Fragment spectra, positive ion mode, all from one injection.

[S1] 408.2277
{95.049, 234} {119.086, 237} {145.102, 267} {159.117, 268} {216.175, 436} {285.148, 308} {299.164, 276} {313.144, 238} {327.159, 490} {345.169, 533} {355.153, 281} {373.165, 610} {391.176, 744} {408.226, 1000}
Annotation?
Low-mass fragments fit 159.117 C12H15+, 145.102 C11H13+, 119.086 C9H11+. RT 6.3 min.

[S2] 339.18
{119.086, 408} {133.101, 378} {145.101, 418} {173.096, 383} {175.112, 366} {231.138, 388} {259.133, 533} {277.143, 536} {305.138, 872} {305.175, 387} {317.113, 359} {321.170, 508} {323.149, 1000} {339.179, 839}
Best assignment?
Low-mass fragments fit 145.101 C11H13+, 133.101 C10H13+, 119.086 C9H11+. RT 6.4 min.

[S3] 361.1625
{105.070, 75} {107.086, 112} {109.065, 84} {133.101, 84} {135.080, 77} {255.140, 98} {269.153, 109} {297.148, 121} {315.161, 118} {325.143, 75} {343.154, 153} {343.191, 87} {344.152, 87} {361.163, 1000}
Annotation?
Low-mass fragments fit 133.101 C10H13+, 107.086 C8H11+, 105.070 C8H9+. RT 6.3 min.

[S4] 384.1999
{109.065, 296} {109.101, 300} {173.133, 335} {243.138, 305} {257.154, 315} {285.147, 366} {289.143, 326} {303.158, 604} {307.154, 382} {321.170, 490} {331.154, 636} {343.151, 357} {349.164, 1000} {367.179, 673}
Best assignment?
Low-mass fragments fit 173.133 C13H17+, 109.101 C8H13+. RT 6.5 min.

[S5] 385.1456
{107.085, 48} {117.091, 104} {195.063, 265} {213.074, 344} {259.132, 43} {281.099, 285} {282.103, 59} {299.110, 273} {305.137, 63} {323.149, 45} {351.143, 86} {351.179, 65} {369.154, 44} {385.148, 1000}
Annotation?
Low-mass fragments fit 107.085 C8H11+. RT 6.3 min.

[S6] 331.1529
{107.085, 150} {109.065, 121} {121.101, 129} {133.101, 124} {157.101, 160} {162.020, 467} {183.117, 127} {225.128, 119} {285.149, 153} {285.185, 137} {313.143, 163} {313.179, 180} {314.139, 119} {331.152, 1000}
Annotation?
Low-mass fragments fit 157.101 C12H13+, 133.101 C10H13+, 121.101 C9H13+, 107.085 C8H11+. RT 6.4 min.

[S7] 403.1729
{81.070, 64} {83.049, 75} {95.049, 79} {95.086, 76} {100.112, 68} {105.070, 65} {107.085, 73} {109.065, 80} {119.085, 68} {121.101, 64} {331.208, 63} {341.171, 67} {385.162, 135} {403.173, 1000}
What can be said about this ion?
Low-mass fragments fit 121.101 C9H13+, 119.085 C9H11+, 107.085 C8H11+, 105.070 C8H9+, 100.112 C6H14N+, 95.086 C7H11+, 81.070 C6H9+. RT 6.3 min.

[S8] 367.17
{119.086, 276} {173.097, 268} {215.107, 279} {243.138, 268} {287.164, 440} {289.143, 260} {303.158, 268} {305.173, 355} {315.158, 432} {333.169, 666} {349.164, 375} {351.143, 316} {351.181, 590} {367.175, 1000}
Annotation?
Reads as metal adduct ion. Confidence 0.50. RT 6.5 min.

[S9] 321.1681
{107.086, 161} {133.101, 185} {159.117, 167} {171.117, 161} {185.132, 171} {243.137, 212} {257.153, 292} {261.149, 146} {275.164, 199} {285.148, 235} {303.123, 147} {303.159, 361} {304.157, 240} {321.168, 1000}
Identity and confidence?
Low-mass fragments fit 171.117 C13H15+, 159.117 C12H15+, 133.101 C10H13+, 107.086 C8H11+. RT 6.2 min.

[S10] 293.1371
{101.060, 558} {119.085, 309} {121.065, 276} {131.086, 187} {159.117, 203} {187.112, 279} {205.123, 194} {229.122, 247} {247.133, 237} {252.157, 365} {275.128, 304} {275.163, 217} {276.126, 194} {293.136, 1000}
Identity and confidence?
Low-mass fragments fit 159.117 C12H15+, 131.086 C10H11+, 119.085 C9H11+. RT 6.2 min.

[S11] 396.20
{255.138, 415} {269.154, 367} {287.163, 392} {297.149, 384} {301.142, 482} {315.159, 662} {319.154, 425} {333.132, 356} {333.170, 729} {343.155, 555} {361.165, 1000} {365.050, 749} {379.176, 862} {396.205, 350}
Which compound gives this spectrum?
Not annotated. RT 6.4 min.

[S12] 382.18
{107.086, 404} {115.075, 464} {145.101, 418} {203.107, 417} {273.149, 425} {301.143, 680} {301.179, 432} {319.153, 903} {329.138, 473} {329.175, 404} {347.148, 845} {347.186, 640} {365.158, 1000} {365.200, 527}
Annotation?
Reads as calcium adduct ion (CaC16H35O5Cl+). Confidence 0.56. RT 6.4 min.

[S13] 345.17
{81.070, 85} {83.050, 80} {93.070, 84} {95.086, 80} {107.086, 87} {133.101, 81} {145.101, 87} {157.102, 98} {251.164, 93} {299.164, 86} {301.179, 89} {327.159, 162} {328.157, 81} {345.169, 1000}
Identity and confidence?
Low-mass fragments fit 157.102 C12H13+, 145.101 C11H13+, 133.101 C10H13+, 107.086 C8H11+, 95.086 C7H11+, 93.070 C7H9+, 83.050 C5H7O+, 81.070 C6H9+. RT 6.1 min.

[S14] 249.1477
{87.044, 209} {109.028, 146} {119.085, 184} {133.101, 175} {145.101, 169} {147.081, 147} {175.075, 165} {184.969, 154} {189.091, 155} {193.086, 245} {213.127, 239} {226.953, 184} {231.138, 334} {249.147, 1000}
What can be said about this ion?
Low-mass fragments fit 145.101 C11H13+, 133.101 C10H13+, 119.085 C9H11+, 87.044 C4H7O2+. RT 6.6 min.

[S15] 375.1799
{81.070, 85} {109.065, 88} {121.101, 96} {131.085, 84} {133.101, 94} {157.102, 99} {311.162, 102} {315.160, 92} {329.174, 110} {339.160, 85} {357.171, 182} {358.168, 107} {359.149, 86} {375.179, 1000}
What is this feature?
Low-mass fragments fit 157.102 C12H13+, 133.101 C10H13+, 131.085 C10H11+, 121.101 C9H13+, 81.070 C6H9+. RT 6.5 min.

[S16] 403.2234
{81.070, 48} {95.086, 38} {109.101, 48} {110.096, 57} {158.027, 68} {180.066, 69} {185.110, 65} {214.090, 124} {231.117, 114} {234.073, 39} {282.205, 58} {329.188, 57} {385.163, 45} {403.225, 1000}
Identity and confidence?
Low-mass fragments fit 110.096 C7H12N+, 109.101 C8H13+, 95.086 C7H11+, 81.070 C6H9+. RT 6.5 min.

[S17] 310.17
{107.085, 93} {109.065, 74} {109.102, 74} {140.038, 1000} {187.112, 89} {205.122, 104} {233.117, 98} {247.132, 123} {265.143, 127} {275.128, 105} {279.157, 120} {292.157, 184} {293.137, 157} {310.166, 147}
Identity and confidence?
Low-mass fragments fit 109.102 C8H13+, 109.065 C7H9O+, 107.085 C8H11+. RT 6.4 min.

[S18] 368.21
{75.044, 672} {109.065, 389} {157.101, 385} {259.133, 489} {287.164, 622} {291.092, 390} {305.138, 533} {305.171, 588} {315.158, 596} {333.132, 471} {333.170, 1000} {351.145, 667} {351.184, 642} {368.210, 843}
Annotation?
Low-mass fragments fit 157.101 C12H13+, 109.065 C7H9O+, 75.044 C3H7O2+. RT 6.4 min.

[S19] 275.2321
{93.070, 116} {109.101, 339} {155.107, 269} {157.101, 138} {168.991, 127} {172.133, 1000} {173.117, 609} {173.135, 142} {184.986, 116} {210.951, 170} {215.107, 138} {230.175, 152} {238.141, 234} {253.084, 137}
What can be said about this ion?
Unassigned. RT 6.2 min.

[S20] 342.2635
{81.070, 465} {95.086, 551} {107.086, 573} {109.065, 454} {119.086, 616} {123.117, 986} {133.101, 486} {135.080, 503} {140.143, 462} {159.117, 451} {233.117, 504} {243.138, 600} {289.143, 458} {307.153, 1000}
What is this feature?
Low-mass fragments fit 140.143 C9H18N+, 133.101 C10H13+, 123.117 C9H15+, 119.086 C9H11+, 107.086 C8H11+, 95.086 C7H11+, 81.070 C6H9+. RT 6.3 min.

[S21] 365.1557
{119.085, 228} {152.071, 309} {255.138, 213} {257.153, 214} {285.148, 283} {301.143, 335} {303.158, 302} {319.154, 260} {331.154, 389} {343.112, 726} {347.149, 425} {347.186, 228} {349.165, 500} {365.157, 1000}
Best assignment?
Reads as metal adduct ion. Confidence 0.65. RT 6.1 min.

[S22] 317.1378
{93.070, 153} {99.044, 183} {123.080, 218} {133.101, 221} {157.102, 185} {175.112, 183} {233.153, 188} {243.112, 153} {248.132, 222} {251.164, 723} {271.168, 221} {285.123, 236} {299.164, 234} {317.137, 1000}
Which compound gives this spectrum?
Low-mass fragments fit 157.102 C12H13+, 133.101 C10H13+, 93.070 C7H9+. RT 6.3 min.

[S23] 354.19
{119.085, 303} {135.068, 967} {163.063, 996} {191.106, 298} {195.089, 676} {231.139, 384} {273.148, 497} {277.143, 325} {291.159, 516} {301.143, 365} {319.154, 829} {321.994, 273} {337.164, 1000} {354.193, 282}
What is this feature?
Low-mass fragments fit 119.085 C9H11+. RT 6.3 min.

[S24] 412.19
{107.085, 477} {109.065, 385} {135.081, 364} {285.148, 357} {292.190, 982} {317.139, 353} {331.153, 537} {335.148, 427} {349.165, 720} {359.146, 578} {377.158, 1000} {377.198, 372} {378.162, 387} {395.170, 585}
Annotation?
Low-mass fragments fit 107.085 C8H11+. RT 6.4 min.

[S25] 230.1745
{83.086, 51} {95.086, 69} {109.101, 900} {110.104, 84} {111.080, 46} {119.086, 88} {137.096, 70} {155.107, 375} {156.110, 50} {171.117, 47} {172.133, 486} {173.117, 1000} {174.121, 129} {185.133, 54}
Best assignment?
Low-mass fragments fit 109.101 C8H13+, 95.086 C7H11+, 83.086 C6H11+. RT 6.3 min.

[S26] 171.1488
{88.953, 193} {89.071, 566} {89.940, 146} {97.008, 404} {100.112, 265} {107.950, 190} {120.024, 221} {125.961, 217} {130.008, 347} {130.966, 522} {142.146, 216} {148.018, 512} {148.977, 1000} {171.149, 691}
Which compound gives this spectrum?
Low-mass fragments fit 100.112 C6H14N+, 89.071 C3H9N2O+. RT 6.5 min.

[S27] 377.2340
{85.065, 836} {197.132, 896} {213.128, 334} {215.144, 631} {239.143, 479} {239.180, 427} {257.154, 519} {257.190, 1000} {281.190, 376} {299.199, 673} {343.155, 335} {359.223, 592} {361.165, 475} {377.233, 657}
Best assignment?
Unassigned. RT 6.6 min.

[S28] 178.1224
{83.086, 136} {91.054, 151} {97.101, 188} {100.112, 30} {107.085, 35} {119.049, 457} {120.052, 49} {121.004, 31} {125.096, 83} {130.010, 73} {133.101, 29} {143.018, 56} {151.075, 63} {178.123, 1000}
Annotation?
Low-mass fragments fit 133.101 C10H13+, 107.085 C8H11+, 100.112 C6H14N+, 97.101 C7H13+, 91.054 C7H7+, 83.086 C6H11+. Commonly read as 91.054 (benzyl or tropylium), though other structures fit. RT 6.5 min.

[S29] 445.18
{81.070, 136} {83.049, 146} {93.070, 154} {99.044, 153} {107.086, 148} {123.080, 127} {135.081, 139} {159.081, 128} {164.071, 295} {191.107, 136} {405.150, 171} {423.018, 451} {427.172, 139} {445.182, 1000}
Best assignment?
Low-mass fragments fit 107.086 C8H11+, 93.070 C7H9+, 81.070 C6H9+. RT 6.5 min.

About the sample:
Source given for the study: environmental samples
MS platform: Q Exactive
Preparation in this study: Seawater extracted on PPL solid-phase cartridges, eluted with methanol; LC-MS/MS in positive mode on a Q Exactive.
This injection: method: positive mode; material: seawater dissolved organic matter; extract: PPL solid-phase extraction
Title: Marine DOM Hawaii K-Bay Survey
Repository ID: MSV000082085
